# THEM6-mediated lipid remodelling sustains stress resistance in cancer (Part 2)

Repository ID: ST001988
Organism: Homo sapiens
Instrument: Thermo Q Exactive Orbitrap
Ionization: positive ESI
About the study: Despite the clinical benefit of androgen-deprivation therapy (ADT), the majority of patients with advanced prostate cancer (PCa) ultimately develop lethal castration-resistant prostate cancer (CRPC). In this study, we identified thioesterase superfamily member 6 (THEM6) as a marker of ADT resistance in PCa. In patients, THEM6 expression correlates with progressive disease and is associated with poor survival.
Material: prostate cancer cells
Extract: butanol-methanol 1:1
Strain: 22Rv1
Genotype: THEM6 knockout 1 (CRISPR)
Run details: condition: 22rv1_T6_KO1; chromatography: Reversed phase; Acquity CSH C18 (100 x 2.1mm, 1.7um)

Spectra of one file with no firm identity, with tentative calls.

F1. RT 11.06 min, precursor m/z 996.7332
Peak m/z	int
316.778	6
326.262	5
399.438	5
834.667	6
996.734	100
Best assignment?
Likely the lipid Hex2Cer 42:1;O2 (C54H103NO13, [M+Na]+).
Assigned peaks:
- 326.262 = C23H34O+•
- 834.667 = C46H92NO11+
- 996.734 = C54H103NNaO13+ precursor

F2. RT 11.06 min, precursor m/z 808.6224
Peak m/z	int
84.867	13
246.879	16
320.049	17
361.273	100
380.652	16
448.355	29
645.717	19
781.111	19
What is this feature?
Tentative composition C47H87NO7P+.
Assigned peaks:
- 361.273 = C23H37O3+
- 448.355 = C24H51NO4P+

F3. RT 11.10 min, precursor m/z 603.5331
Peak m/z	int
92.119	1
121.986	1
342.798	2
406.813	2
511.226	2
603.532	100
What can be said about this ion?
Reads as inorganic or metal-containing ion.

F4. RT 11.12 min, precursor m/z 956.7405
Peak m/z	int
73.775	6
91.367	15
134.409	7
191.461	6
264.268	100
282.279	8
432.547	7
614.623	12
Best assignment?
Tentatively the lipid Hex2Cer 42:1;O2 (C54H103NO13, [M+H-H2O]+).
Assigned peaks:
- 264.268 = C18H34N+
- 282.279 = C18H36NO+
- 614.623 = C42H80NO+

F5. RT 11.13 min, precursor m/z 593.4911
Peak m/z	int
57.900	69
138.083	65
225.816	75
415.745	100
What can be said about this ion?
Ion formula C35H70KO4+; adduct and structure open. Another ion of the same compound would help confirm this. Some main peaks are unassigned, so the spectrum may be mixed.

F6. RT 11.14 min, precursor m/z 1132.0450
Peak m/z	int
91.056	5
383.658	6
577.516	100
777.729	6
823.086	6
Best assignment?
Ion formula C70H140NaO8+; adduct and structure open. Another ion of the same compound would help confirm this. Some main peaks are unassigned, so the spectrum may be mixed.

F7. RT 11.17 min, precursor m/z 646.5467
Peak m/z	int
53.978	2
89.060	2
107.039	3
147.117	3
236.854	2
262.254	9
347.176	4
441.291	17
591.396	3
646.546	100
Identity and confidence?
Fragments with one fitting formula: 147.117 C11H15+, 89.060 C4H9O2+. Formula: undetermined. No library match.

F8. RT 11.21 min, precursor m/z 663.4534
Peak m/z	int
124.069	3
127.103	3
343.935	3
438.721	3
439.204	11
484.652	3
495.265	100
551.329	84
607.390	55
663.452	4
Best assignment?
Likely Tris(2,4-di-tert-butylphenyl)phosphate, CC(C)(C)c1ccc(OP(=O)(Oc2ccc(C(C)(C)C)cc2C(C)(C)C)Oc2ccc(C(C)(C)C)cc2C(C)(C)C)c(C(C)(C)C)c1 (C42H63O4P, [M+H]+).
Possible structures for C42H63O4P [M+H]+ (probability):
- 0.80 Tris(2,4-di-tert-butylphenyl)phosphate, CC(C)(C)c1ccc(OP(=O)(Oc2ccc(C(C)(C)C)cc2C(C)(C)C)Oc2ccc(C(C)(C)C)cc2C(C)(C)C)c(C(C)(C)C)c1
- 0.04 tris(3,5-ditert-butylphenyl) phosphate, CC(C)(C)c1cc(OP(=O)(Oc2cc(C(C)(C)C)cc(C(C)(C)C)c2)Oc2cc(C(C)(C)C)cc(C(C)(C)C)c2)cc(C(C)(C)C)c1
- 0.16 not listed
Assigned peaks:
- 439.204 = C26H32O4P+
- 495.265 = C30H40O4P+
- 551.329 = C34H48O4P+
- 607.390 = C38H56O4P+ (C4H8 lost)
- 663.452 = C42H64O4P+ precursor

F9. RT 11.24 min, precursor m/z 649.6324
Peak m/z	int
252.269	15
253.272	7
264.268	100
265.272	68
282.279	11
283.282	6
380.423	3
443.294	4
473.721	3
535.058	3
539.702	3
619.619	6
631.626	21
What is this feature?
[M+H]+ of Cer 42:2;O2, C42H81NO3. What was isolated is the M+1 isotope of that ion.

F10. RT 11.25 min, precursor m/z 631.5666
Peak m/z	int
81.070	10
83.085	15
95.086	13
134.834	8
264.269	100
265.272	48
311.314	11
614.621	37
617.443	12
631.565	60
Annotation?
Fragments with one fitting formula: 95.086 C7H11+, 83.085 C6H11+, 81.070 C6H9+. Formula: undetermined. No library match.

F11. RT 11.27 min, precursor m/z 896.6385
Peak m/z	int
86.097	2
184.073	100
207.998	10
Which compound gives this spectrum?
Tentative composition C48H92NNaO10P+. Another ion of the same compound would help confirm this.
Assigned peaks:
- 207.998 = C3H8NNaO6P+

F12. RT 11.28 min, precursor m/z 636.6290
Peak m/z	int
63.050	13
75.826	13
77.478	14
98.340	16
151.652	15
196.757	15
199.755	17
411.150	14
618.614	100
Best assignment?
Tentative composition C41H82NO3+. Some main peaks are unassigned, so the spectrum may be mixed.

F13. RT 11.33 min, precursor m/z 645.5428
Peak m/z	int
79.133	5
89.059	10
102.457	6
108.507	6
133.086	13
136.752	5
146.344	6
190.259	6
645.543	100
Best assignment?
Ion formula C39H74NaO5+; adduct and structure open. Another ion of the same compound would help confirm this.

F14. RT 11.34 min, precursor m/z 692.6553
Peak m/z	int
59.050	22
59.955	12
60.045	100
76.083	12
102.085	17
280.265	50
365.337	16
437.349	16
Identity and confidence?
Fragments with one fitting formula: 60.045 C2H6NO+, 59.050 C3H7O+. Formula: undetermined. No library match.

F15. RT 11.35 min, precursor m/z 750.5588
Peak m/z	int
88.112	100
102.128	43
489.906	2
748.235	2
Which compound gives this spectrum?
Fragments with one fitting formula: 102.128 C6H16N+, 88.112 C5H14N+. Formula: undetermined. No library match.

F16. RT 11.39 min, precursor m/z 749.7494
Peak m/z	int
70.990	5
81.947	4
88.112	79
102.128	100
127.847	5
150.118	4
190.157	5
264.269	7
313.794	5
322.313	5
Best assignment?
Fragments with one fitting formula: 102.128 C6H16N+, 88.112 C5H14N+. Tentative formulas, best first: C48H97N2O3+, score 0.38. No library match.

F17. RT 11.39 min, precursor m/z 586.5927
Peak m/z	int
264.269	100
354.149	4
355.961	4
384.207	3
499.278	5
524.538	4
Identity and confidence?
Tentative composition C40H76NO+.
Assigned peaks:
- 264.269 = C18H34N+

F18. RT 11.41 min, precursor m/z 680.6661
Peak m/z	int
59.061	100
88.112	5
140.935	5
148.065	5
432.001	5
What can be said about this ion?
Fragments with one fitting formula: 88.112 C5H14N+, 59.061 C2H7N2+. Tentative formulas, best first: C42H86N3O3+, score 0.40. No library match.

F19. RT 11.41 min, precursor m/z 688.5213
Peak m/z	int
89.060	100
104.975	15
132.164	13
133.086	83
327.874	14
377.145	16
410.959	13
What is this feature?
[M+NH4]+ of C34H70O12; a weak lead is CCCCCCCCCOCCOCCOCCOCCOCCOCCOCCOCCOCCOCCOCCOCCC or something close to it.
Possible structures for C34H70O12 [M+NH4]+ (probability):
- 0.22 CCCCCCCCCCCCOCCOCCOCCOCCOCCOCCOCCOCCOCCOCCOCCO
- 0.06 CCCCCCCOCCOCCOCCOCCOCCOCCOCCOCCOCCOCCOCCOCCCCC
- 0.05 CCCCCCOCCOCCOCCOCCOCCOCCOCCOCCOCCOCCOCCOCCCCCC
- 0.04 CCCCCCCCCOCCOCCOCCOCCOCCOCCOCCOCCOCCOCCOCCOCCC
- 0.03 CCCCCCCCOCCOCCOCCOCCOCCOCCOCCOCCOCCOCCOCCOCCCC
- 0.60 not listed
Assigned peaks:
- 89.060 = C4H9O2+
- 133.086 = C6H13O3+

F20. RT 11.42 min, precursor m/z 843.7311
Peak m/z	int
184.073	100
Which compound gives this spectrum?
Likely the lipid SM 44:1;O2 (C49H99N2O6P, [M+H]+).
Assigned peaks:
- 184.073 = C5H15NO4P+

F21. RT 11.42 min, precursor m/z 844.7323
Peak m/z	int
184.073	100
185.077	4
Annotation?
Likely the lipid SM 44:1;O2 (C49H99N2O6P, [M+H]+). What was isolated is the M+1 isotope of that ion.

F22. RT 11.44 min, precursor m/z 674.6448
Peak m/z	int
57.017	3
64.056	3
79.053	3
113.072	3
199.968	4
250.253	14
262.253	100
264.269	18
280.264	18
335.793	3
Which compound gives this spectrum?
Tentatively the lipid Cer 44:3;O2 (C44H83NO3, [M+H]+).
Assigned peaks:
- 250.253 = C17H32N+
- 262.253 = C18H32N+
- 264.269 = C18H34N+
- 280.264 = C18H34NO+

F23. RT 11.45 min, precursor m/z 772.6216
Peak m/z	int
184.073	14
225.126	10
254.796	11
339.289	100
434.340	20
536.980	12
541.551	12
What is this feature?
Likely formula C44H86NO7P ([M+H]+, ion C44H87NO7P+). Class: Glycerophospholipids.
Assigned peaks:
- 184.073 = C5H15NO4P+
- 225.126 = C9H22O4P+
- 339.289 = C21H39O3+
- 434.340 = C23H49NO4P+

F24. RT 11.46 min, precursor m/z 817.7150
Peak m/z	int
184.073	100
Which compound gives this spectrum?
Likely formula C47H97N2O6P ([M+H]+, ion C47H98N2O6P+). Class: Sphingolipids.
Assigned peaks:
- 184.073 = C5H15NO4P+

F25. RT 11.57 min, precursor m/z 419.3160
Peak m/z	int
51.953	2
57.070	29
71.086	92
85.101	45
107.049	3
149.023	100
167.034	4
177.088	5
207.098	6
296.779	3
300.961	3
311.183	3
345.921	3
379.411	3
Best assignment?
Tentative formulas, best first: C26H43O4+, score 0.90. If C26H43O4+: peaks explained: 149.023 C8H5O3+, 85.101 C6H13+, 71.086 C5H11+, 57.070 C4H9+. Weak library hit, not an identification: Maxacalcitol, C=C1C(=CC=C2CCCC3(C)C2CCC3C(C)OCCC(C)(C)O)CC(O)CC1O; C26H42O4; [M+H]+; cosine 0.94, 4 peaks.
